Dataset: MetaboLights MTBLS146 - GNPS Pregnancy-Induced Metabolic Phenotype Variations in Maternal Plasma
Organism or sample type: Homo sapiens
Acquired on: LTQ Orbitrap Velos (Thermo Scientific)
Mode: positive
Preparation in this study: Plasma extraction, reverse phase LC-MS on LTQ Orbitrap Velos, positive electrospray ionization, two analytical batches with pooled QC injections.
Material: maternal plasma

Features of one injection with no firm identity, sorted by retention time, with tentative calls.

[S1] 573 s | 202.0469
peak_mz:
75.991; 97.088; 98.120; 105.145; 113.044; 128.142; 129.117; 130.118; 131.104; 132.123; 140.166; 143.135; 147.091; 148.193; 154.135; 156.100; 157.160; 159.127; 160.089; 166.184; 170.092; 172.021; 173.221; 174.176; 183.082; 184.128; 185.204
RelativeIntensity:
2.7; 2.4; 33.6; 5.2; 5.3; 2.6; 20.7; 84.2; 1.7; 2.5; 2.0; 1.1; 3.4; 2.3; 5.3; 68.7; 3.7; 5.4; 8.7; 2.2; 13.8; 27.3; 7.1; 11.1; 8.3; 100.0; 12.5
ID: Ion formula C9H9NNaO3+; adduct and structure open. Another ion of the same compound would help confirm this. Much of the strong signal is not assigned to this ion.

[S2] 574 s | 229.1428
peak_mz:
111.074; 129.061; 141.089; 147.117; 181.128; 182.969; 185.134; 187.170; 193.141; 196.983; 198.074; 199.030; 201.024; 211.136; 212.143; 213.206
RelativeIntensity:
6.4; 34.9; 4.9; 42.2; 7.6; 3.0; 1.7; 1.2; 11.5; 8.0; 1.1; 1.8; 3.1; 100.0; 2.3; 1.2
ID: Ion formula probably C12H21O4+. This scan alone may not settle the call. Much of the strong signal is not assigned to this ion.

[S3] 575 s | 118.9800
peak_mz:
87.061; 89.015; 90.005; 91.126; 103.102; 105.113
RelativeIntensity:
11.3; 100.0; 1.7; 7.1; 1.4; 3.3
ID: Likely inorganic or metal-containing ion. This scan alone may not settle the call.

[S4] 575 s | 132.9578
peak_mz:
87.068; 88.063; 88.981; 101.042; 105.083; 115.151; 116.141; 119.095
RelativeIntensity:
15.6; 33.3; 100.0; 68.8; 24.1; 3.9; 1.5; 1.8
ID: Likely inorganic or metal-containing ion. This scan alone may not settle the call.

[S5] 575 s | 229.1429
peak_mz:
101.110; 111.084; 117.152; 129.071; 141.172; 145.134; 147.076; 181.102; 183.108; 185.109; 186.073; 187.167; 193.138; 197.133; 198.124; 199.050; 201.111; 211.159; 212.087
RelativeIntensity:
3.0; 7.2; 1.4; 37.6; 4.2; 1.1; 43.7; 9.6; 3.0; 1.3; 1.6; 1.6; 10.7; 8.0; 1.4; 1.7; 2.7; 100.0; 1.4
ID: Ion formula C12H21O4+; adduct and structure open. This scan alone may not settle the call. Much of the strong signal is not assigned to this ion.

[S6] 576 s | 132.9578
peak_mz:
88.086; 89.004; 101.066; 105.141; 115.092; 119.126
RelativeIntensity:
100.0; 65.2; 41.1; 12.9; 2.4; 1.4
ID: Likely inorganic or metal-containing ion. This scan alone may not settle the call.

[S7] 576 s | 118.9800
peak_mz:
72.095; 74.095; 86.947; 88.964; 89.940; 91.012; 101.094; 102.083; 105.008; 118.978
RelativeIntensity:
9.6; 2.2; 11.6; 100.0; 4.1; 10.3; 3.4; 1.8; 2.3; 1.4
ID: Likely inorganic or metal-containing ion. This scan alone may not settle the call.

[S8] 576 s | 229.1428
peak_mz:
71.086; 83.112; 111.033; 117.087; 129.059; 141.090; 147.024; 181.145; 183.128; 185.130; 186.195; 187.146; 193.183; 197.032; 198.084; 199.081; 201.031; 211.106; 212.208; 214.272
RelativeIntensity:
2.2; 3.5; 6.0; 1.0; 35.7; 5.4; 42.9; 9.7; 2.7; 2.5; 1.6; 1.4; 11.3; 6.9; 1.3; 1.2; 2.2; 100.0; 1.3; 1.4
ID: Ion formula probably C12H21O4+. This scan alone may not settle the call. Much of the strong signal is not assigned to this ion.

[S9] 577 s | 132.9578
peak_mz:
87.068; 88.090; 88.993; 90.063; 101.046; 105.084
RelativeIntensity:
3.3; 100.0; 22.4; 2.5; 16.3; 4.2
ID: Likely inorganic or metal-containing ion. This scan alone may not settle the call.

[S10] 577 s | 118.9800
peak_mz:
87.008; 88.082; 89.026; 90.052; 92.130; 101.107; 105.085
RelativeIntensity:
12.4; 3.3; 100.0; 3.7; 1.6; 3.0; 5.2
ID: Likely inorganic or metal-containing ion. This scan alone may not settle the call.

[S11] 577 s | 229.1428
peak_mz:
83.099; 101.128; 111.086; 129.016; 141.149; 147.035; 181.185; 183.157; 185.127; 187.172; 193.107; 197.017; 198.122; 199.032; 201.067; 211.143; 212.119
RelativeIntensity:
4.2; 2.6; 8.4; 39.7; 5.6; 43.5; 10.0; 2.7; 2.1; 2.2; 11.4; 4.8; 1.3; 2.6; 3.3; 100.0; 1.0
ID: Ion formula probably C12H21O4+. This scan alone may not settle the call. Much of the strong signal is not assigned to this ion.

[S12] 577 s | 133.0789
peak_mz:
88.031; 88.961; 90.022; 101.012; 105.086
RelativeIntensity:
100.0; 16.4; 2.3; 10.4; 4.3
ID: Ion formula probably C5H13N2S+. This scan alone may not settle the call. Much of the strong signal is not assigned to this ion.

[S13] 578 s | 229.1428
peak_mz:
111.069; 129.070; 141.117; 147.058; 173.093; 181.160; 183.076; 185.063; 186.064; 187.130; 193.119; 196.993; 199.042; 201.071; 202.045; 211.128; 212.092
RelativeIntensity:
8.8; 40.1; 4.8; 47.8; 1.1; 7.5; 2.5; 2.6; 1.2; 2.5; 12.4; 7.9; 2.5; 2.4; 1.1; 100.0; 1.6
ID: Ion formula probably C12H21O4+. This scan alone may not settle the call. Much of the strong signal is not assigned to this ion.

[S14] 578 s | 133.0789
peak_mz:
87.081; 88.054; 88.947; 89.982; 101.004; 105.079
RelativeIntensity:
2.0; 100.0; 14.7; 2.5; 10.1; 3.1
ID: Ion formula probably C5H13N2S+. This scan alone may not settle the call. Much of the strong signal is not assigned to this ion.

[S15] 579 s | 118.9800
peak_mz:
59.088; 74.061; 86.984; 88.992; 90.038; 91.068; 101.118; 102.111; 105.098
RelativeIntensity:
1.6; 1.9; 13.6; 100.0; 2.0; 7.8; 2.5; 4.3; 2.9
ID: Likely inorganic or metal-containing ion. This scan alone may not settle the call.
